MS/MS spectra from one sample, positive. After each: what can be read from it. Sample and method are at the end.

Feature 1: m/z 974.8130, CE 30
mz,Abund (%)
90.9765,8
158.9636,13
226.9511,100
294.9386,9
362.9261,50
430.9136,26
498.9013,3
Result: Likely salt cluster ion: C14H10O24F6Na13+.

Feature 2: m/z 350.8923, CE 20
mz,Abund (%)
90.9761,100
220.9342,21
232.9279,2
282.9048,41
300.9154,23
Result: Reads as inorganic or metal-containing ion.

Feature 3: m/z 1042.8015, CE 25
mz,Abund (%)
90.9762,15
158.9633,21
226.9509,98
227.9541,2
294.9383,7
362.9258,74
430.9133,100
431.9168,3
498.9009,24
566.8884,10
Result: Likely salt cluster ion: C15H13O28F3Na15+.

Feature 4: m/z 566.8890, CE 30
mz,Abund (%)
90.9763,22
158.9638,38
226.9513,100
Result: Reads as inorganic or metal-containing ion.

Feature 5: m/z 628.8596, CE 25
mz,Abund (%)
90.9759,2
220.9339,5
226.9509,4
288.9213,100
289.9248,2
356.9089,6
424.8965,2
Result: Reads as inorganic or metal-containing ion.

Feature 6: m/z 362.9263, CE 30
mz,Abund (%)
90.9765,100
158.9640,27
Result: Reads as inorganic or metal-containing ion.

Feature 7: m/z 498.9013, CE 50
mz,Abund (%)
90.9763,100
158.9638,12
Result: Likely salt cluster ion: C7H3O10F6Na6+.

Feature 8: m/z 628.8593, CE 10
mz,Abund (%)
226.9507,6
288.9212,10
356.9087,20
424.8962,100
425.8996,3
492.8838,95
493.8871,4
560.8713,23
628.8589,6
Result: Reads as inorganic or metal-containing ion. A better scan would help confirm this.

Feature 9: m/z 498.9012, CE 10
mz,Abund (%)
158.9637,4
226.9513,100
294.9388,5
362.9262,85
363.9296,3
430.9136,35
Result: Reads as inorganic or metal-containing ion.

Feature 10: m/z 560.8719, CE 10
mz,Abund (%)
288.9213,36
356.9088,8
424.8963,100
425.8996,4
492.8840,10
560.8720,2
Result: Reads as inorganic or metal-containing ion.

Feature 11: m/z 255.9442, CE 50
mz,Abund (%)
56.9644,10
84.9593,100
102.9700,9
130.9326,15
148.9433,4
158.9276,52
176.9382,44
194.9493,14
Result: Reads as inorganic or metal-containing ion.

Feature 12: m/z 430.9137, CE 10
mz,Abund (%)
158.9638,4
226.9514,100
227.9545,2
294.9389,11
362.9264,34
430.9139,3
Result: Reads as inorganic or metal-containing ion.

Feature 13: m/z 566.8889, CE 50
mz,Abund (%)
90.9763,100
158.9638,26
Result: Likely salt cluster ion: C8H8O16Na9+.

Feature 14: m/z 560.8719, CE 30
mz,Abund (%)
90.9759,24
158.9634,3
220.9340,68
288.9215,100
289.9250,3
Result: Reads as inorganic or metal-containing ion.

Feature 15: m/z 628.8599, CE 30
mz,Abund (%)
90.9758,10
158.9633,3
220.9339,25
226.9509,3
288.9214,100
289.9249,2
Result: Reads as inorganic or metal-containing ion.

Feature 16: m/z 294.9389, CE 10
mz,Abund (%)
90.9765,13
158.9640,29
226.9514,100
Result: Reads as inorganic or metal-containing ion.

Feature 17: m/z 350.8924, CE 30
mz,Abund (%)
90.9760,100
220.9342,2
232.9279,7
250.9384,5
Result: Reads as inorganic or metal-containing ion.

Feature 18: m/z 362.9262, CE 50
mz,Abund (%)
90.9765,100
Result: Likely salt cluster ion: C5H5O10Na6+. A better scan would help confirm this.

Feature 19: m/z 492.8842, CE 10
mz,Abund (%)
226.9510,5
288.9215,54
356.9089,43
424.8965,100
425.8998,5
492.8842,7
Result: Reads as inorganic or metal-containing ion. A better scan would help confirm this.

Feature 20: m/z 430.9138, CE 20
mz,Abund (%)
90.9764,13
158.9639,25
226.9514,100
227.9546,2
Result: Reads as inorganic or metal-containing ion.

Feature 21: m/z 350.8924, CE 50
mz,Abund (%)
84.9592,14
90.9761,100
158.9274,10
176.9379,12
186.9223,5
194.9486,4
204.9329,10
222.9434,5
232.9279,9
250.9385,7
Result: Reads as inorganic or metal-containing ion.

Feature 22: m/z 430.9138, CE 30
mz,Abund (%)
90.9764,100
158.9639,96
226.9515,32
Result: Reads as inorganic or metal-containing ion.

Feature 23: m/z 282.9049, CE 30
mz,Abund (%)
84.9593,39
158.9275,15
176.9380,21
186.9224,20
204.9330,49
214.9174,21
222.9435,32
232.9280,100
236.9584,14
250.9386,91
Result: Reads as inorganic or metal-containing ion.

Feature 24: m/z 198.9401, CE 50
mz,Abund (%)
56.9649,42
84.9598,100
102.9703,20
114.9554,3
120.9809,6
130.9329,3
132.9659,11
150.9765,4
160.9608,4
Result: Reads as inorganic or metal-containing ion.

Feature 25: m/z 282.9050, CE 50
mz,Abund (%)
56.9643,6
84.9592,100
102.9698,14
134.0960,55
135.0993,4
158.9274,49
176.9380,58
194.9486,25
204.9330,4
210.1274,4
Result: Reads as inorganic or metal-containing ion.

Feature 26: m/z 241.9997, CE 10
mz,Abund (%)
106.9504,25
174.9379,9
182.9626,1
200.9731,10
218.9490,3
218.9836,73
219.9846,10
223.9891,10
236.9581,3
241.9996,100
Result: Reads as inorganic or metal-containing ion.

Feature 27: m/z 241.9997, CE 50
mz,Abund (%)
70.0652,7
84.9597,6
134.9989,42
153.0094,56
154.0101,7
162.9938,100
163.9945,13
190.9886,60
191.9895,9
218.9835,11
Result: Reads as inorganic or metal-containing ion. A better scan would help confirm this.

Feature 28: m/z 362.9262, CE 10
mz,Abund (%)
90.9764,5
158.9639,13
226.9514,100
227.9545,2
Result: Reads as inorganic or metal-containing ion.

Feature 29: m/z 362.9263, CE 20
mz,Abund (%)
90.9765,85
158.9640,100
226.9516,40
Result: Likely salt cluster ion: C5H5O10Na6+.

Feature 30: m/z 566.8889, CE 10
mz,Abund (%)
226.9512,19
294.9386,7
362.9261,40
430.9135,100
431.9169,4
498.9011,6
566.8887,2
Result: Reads as inorganic or metal-containing ion.

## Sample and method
Organism listed for the study: Homo sapiens
Project: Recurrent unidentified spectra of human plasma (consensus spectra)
